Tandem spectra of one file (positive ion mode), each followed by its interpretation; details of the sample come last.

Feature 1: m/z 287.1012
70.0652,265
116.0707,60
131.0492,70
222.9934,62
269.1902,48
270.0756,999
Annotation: Ion formula probably C15H15N2O4+. RT = 238 s.
Peak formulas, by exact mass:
  70.0652 C4H8N+
  116.0707 C5H10NO2+ (loss of C10H5NO2)
  131.0492 C9H7O+ (loss of C6H8N2O3)
  270.0756 C15H12NO4+ (loss of NH3)

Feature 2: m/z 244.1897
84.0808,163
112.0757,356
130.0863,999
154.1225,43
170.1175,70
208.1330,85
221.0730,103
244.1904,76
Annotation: Ion C13H26NO3+, likely [M+H]+ of C13H25NO3; structure open. RT = 215 s.
Peak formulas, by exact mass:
  84.0808 C5H10N+ (loss of C8H16O3)
  112.0757 C6H10NO+ (loss of C7H16O2)
  130.0863 C6H12NO2+ (loss of C7H14O)
  154.1225 C9H16NO+ (loss of C4H10O2)
  170.1175 C9H16NO2+ (loss of C4H10O)
  244.1904 C13H26NO3+ (precursor)

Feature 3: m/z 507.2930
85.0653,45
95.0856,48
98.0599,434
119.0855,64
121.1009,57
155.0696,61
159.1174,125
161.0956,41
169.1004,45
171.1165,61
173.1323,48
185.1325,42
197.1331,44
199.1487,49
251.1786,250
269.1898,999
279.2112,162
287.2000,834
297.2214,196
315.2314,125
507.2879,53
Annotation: Ion formula probably C28H43O8+. RT = 322 s.
Peak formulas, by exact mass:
  85.0653 C5H9O+
  95.0856 C7H11+
  119.0855 C9H11+
  121.1009 C9H13+
  155.0696 C8H11O3+
  159.1174 C12H15+
  161.0956 C11H13O+
  169.1004 C13H13+
  171.1165 C13H15+
  173.1323 C13H17+
  185.1325 C14H17+
  197.1331 C15H17+
  199.1487 C15H19+
  251.1786 C19H23+
  269.1898 C19H25O+
  279.2112 C21H27+
  287.2000 C19H27O2+
  297.2214 C21H29O+
  315.2314 C21H31O2+ (loss of C7H12O6)

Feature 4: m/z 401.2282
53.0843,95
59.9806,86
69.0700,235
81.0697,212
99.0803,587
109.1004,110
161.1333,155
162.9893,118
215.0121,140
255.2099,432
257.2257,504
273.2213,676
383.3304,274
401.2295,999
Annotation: Fragments with one fitting formula: 99.0803 C6H11O+, 81.0697 C6H9+, 69.0700 C5H9+. Ranked ion formulas (unconfirmed): C22H32F3O3+ (72% of fragment height); C22H34NaO5+ (66% of fragment height). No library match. RT = 464 s

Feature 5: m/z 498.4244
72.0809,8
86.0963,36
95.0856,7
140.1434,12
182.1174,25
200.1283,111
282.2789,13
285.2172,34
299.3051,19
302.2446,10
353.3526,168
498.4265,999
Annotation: Ion formula probably C28H56N3O4+. RT = 331 s.
Peak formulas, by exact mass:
  72.0809 C4H10N+
  86.0963 C5H12N+
  95.0856 C7H11+
  140.1434 C9H18N+
  182.1174 C10H16NO2+
  200.1283 C10H18NO3+
  282.2789 C18H36NO+
  285.2172 C15H29N2O3+
  299.3051 C18H39N2O+ (loss of C10H17NO3)
  302.2446 C15H32N3O3+ (loss of C13H24O)
  353.3526 C22H45N2O+ (loss of C6H11NO3)
  498.4265 C28H56N3O4+ (precursor)

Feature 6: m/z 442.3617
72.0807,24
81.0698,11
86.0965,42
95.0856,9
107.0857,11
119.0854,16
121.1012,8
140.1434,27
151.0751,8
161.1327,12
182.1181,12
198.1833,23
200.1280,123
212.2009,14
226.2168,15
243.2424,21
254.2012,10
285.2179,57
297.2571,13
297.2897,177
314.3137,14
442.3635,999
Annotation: Ion C24H48N3O4+, likely [M+H]+ of C24H47N3O4; structure open. Likely class: Fatty Acyls. A better scan would help confirm this. RT = 270 s.
Structure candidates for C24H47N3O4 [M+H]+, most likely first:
  18% CCCCCCCCCC(=O)NCCCCNCCCCCNC(=O)CCCC(=O)O (in silico)
  82% other
Peak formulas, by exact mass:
  72.0807 C4H10N+
  81.0698 C6H9+
  86.0965 C5H12N+
  95.0856 C7H11+
  107.0857 C8H11+
  119.0854 C9H11+
  121.1012 C9H13+
  140.1434 C9H18N+
  151.0751 C9H11O2+
  161.1327 C12H17+
  182.1181 C10H16NO2+
  200.1280 C10H18NO3+
  212.2009 C13H26NO+
  226.2168 C14H28NO+
  243.2424 C14H31N2O+ (loss of C10H17NO3)
  285.2179 C15H29N2O3+ (loss of C9H19NO)
  297.2571 C22H33+ (loss of C2H15N3O4)
  297.2897 C18H37N2O+ (loss of C6H11NO3)
  442.3635 C24H48N3O4+ (precursor)

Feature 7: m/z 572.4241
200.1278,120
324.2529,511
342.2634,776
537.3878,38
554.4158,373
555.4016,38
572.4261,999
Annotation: Neutral losses: H2O to 554.4158. Ranked ion formulas (unconfirmed): C30H58N3O7+ (91% of fragment height). Top candidate: [M+H]+ of C30H57N3O7. Under C30H58N3O7+: assigned ions: 555.4016 C30H55N2O7+, 554.4158 C30H56N3O6+, 537.3878 C30H53N2O6+, 342.2634 C19H36NO4+, 324.2529 C19H34NO3+, 200.1278 C10H18NO3+. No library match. RT = 243 s

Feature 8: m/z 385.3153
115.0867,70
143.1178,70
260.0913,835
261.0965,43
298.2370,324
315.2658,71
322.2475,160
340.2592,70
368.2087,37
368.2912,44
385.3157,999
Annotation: Ion formula probably C20H41N4O3+. RT = 261 s

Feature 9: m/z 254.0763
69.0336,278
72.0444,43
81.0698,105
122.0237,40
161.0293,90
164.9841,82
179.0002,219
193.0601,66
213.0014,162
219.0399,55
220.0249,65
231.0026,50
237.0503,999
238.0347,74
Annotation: Ion C10H12N3O5+, likely [M+H]+ of C10H11N3O5; structure open. RT = 60 s.
Peak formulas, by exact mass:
  69.0336 C4H5O+ (loss of C6H7N3O4)
  72.0444 C3H6NO+ (loss of C7H6N2O4)
  81.0698 C6H9+ (loss of C4H3N3O5)
  122.0237 C6H4NO2+ (loss of C4H8N2O3)
  193.0601 C9H9N2O3+ (loss of CH3NO2)
  219.0399 C10H7N2O4+ (loss of H2O + NH3)
  237.0503 C10H9N2O5+ (loss of NH3)

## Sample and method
Organism or sample type: Equus quagga boehmi
Instrument: Q Exactive
Preparation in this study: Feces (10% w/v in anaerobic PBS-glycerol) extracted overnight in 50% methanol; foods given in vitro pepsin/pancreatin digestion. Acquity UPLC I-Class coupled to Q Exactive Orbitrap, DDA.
Material: feces
Method: LC-MS/MS, Q Exactive, DDA
Extract: 50% methanol
Data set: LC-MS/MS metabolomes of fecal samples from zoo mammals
